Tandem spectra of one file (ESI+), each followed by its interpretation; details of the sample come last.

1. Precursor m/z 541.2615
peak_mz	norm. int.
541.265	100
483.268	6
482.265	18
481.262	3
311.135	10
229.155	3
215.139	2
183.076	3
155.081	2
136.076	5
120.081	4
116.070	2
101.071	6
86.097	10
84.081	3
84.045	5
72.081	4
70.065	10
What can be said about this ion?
Low-mass fragments fit 155.081 C7H11N2O2+, 136.076 C8H10NO+, 120.081 C8H10N+, 116.070 C5H10NO2+, 101.071 C4H9N2O+, 86.097 C5H12N+, 84.081 C5H10N+, 84.045 C4H6NO+, 72.081 C4H10N+, 70.065 C4H8N+. Often a marker: 136.076 (tyrosine immonium), 120.081 (phenylalanine immonium), 86.097 (leucine or isoleucine immonium); isomers are possible. tR 2.9 min.

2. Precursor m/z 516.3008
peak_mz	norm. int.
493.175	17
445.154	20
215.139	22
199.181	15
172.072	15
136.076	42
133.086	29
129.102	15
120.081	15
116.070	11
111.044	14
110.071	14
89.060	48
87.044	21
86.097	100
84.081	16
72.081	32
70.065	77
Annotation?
Candidate ion formulas, none certain: C23H42N5O8+ 0.12. Low-mass fragments fit 172.072 C6H10N3O3+, 136.076 C8H10NO+, 133.086 C6H13O3+, 129.102 C6H13N2O+, 120.081 C8H10N+, 116.070 C5H10NO2+, 111.044 C6H7O2+, 110.071 C5H8N3+, 89.060 C4H9O2+, 87.044 C4H7O2+, 86.097 C5H12N+, 84.081 C5H10N+, 72.081 C4H10N+, 70.065 C4H8N+. Often a marker: 136.076 (tyrosine immonium), 133.086 (polyethylene glycol unit), 89.060 (polyethylene glycol unit); isomers are possible. tR 2.7 min.

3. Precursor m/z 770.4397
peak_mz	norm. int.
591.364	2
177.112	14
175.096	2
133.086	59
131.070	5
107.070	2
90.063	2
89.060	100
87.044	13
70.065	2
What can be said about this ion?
Low-mass fragments fit 133.086 C6H13O3+, 89.060 C4H9O2+, 87.044 C4H7O2+. Often a marker: 133.086 (polyethylene glycol unit), 89.060 (polyethylene glycol unit); isomers are possible. tR 2.9 min.

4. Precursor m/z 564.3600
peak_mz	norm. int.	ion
518.287	4
447.346	5
178.116	5
177.112	19	C8H17O4+
156.077	5
147.065	9	C6H11O4+
134.089	12
133.086	63	C6H13O3+
131.070	9	C6H11O3+
120.081	5
110.071	5
104.042	10
103.039	58	C4H7O3+
90.063	8
89.060	100	C4H9O2+
87.044	21	C4H7O2+
86.097	18
70.065	9
Annotation?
Tentatively dodecaethylene glycol, OCCOCCOCCOCCOCCOCCOCCOCCOCCOCCOCCOCCO (C24H50O13, [M+NH4]+). Estimated probability 0.67. tR 2.9 min.
Structure candidates for C24H50O13 [M+NH4]+, most likely first: dodecaethylene glycol, OCCOCCOCCOCCOCCOCCOCCOCCOCCOCCOCCOCCO, p=0.67; COC(COCCOCCOCCOCCOCCOCCOCCOCCOCCOCCO)OC, p=0.04; OCCOCCOCCOCCOCCOCCCCOCCOCCOCCOCCOCCOO, p=0.03; not listed, p=0.26

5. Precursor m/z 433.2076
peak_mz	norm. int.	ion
316.131	9
231.171	11	C11H23N2O3+
229.119	22	C10H17N2O4+
205.097	21	C11H13N2O2+
203.085	17	C16H11+
201.123	43	C9H17N2O3+
188.071	40	C11H10NO2+
175.090	15
173.129	16	C8H17N2O2+
127.087	19	C6H11N2O+
118.086	9	C5H12NO2+
104.053	10
102.055	11	C4H8NO2+
89.060	11
86.097	100	C5H12N+
84.081	13	C5H10N+
72.081	61	C4H10N+
70.065	21	C4H8N+
Identity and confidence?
[M+H]+ of C21H28N4O6; a weak lead is CC(C)C(N)C(=O)NC(CCC(=O)O)C(=O)NC(Cc1c[nH]c2ccccc12)C(=O)O or something close to it. Estimated probability 0.52. tR 2.8 min.
Structure candidates for C21H28N4O6 [M+H]+, most likely first: CC(C)C(N)C(=O)NC(CCC(=O)O)C(=O)NC(Cc1c[nH]c2ccccc12)C(=O)O, p=0.34; CC(C)C(NC(=O)C(N)CCC(=O)O)C(=O)NC(Cc1c[nH]c2ccccc12)C(=O)O, p=0.07; not listed, p=0.59

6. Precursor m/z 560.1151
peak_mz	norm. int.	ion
300.155	5
229.119	2
203.103	2
201.123	4	C9H17N2O3+
201.041	5
200.038	100	C8H10NO3S+
185.052	16	C8H7F2N2O+
168.066	4
153.078	4
138.055	19	C7H8NO2+
89.060	3
86.097	6	C5H12N+
72.081	2
70.065	5	C4H8N+
Best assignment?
Tentative composition C22H24F2N3O10S+. Estimated probability 0.75. tR 2.7 min.

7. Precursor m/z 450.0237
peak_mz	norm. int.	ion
450.024	19	precursor
371.071	9
370.067	100	C15H14F2N3O4S+ (loss of SO3)
337.086	9
330.054	9
201.047	17	C8H7F2N2O2+
170.027	62	C7H8NO2S+
156.066	24
139.063	9
138.055	65	C7H8NO2+
129.103	9
126.055	55	C6H8NO2+
120.081	12	C8H10N+
110.060	52	C6H8NO+
86.097	39
84.081	12	C5H10N+
72.081	14	C4H10N+
70.065	32	C4H8N+
Which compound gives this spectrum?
Tentative composition C15H14F2N3O7S2+. Class: Benzimidazoles. Estimated probability 0.67. tR 2.8 min.

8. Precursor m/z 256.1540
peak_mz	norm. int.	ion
256.153	11	precursor
250.939	18
239.078	11
232.928	34
204.933	13
203.107	100	C13H15O2+ (loss of 2 H2O + NH3)
198.038	9
197.128	44
176.938	13
175.112	37	C12H15O+ (loss of CH7NO3)
157.101	52	C12H13+ (loss of CH9NO4)
146.118	30
110.071	11
86.097	73
84.960	14
84.081	20
84.044	27
72.081	14
Annotation?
Tentative composition C13H22NO4+. Estimated probability 0.60. tR 2.9 min.

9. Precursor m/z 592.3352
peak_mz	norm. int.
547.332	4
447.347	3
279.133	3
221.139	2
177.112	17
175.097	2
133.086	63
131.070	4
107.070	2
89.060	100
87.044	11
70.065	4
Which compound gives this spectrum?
Low-mass fragments fit 133.086 C6H13O3+, 89.060 C4H9O2+, 87.044 C4H7O2+. Often a marker: 133.086 (polyethylene glycol unit), 89.060 (polyethylene glycol unit); isomers are possible. tR 2.9 min.

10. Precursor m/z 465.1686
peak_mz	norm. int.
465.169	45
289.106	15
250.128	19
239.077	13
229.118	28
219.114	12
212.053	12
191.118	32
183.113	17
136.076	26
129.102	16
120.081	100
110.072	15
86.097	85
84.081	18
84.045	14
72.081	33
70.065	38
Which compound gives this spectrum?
Low-mass fragments fit 136.076 C8H10NO+, 129.102 C6H13N2O+, 120.081 C8H10N+, 110.072 C5H8N3+, 86.097 C5H12N+, 84.081 C5H10N+, 84.045 C4H6NO+, 72.081 C4H10N+, 70.065 C4H8N+. Often a marker: 136.076 (tyrosine immonium), 120.081 (phenylalanine immonium), 86.097 (leucine or isoleucine immonium); isomers are possible. tR 2.8 min.

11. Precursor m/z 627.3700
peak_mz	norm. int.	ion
426.278	14
425.276	100
328.224	17	C16H30N3O4+
312.192	4
294.181	14	C15H24N3O3+
215.139	5	C10H19N2O3+
197.129	27	C10H17N2O2+
195.113	5	C10H15N2O2+
169.133	36	C9H17N2O+
136.076	4	C8H10NO+
129.102	10	C6H13N2O+
126.055	16	C6H8NO2+
116.070	5	C5H10NO2+
98.060	10	C5H8NO+
86.097	18	C5H12N+
84.081	10	C5H10N+
72.081	23	C4H10N+
70.065	95	C4H8N+
What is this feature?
C29H51N6O9+; most likely C29H50N6O9 as [M+H]+. No structure assigned. Class: Polypeptides. Estimated probability 0.71. tR 2.9 min.

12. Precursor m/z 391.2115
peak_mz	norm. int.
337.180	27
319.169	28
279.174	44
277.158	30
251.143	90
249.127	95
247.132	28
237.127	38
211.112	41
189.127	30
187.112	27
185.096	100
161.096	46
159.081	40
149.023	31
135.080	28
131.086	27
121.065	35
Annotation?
Precursor loses 3 H2O to 337.180. Low-mass fragments fit 135.080 C9H11O+, 131.086 C10H11+, 121.065 C8H9O+. tR 2.7 min.

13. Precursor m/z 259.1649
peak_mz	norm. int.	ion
259.165	3	precursor
242.139	3
198.131	3
159.092	16	C10H11N2+
147.076	38	C5H11N2O3+
144.066	5	C6H10NO3+
132.081	3
130.123	12	C7H16NO+
130.050	100	C5H8NO3+
129.066	35	C5H9N2O2+
101.071	8	C4H9N2O+
95.086	25	C7H11+
86.096	16	C5H12N+
84.081	6	C5H10N+
84.045	23	C4H6NO+
83.060	14	C4H7N2+
72.081	4	C4H10N+
70.065	4
Which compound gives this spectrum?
[M+H]+ of C12H22N2O4; a weak lead is 4-methylhexanoylglutamine, CCC(C)CCC(=O)NC(CCC(N)=O)C(=O)O or something close to it. Estimated probability 0.52. tR 2.9 min.
Structure candidates for C12H22N2O4 [M+H]+, most likely first: Gln-C7:0, CCCCCCC(=O)NC(CCC(N)=O)C(=O)O, p=0.30; 4-methylhexanoylglutamine, CCC(C)CCC(=O)NC(CCC(N)=O)C(=O)O, p=0.14; CC(C)CCCC(=O)NC(CCC(N)=O)C(=O)O (in silico), p=0.04; not listed, p=0.52

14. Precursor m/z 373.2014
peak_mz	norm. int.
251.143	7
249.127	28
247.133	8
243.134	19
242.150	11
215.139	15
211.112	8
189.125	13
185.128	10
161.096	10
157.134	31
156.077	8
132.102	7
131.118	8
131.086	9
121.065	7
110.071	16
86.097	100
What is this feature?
Low-mass fragments fit 157.134 C8H17N2O+, 156.077 C6H10N3O2+, 132.102 C6H14NO2+, 131.118 C6H15N2O+, 131.086 C10H11+, 121.065 C8H9O+, 110.071 C5H8N3+, 86.097 C5H12N+. Often a marker: 110.071 (histidine immonium), 86.097 (leucine or isoleucine immonium); isomers are possible. tR 2.8 min.

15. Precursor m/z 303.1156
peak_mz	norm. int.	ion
303.116	100	precursor
256.116	10
255.071	6
232.043	24	C12H10NO2S+ (loss of C4H9N)
229.055	11	C13H11NOS+•
228.048	10	C13H10NOS+ (loss of C3H9NO)
215.040	13	C12H9NOS+•
214.032	7	C12H8NOS+ (loss of C4H11NO)
189.124	10
171.113	13	C8H15N2O2+
143.118	22
132.102	13	C6H14NO2+
110.071	5
87.100	9
86.097	90	C5H12N+
84.081	7	C5H10N+
72.081	94	C4H10N+
70.065	11	C4H8N+
Best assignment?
C16H19N2O2S+; most likely C16H18N2O2S as [M+H]+. No structure assigned. Estimated probability 0.88. tR 2.7 min.

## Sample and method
Organism or sample type: Homo sapiens
Acquired on: Q Exactive
Preparation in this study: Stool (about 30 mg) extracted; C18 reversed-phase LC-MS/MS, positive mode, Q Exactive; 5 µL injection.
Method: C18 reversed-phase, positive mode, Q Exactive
Clinical group: inflammatory bowel disease
Material: feces
Data set: SEED - Hyperbaric
